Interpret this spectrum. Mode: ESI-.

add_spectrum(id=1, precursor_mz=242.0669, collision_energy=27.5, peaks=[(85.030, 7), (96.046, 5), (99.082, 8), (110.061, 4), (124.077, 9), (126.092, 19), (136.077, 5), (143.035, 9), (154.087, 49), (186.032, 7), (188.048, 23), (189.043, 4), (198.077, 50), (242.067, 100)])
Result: Ion C10H12NO6-, likely [M-H]- of C10H13NO6; structure open. Estimated probability 0.80.
Assigned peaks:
  m/z 85.030 C4H5O2-
  m/z 96.046 C5H6NO-
  m/z 110.061 C6H8NO-
  m/z 124.077 C7H10NO-
  m/z 126.092 C7H12NO-
  m/z 136.077 C8H10NO-
  m/z 143.035 C6H7O4- (loss of C4H5NO2)
  m/z 154.087 C8H12NO2- (loss of C2O4)
  m/z 198.077 C9H12NO4- (loss of CO2)
  m/z 242.067 C10H12NO6- (precursor)

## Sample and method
Organism listed for the study: Stemona japonica
MS platform: Q Exactive
Project: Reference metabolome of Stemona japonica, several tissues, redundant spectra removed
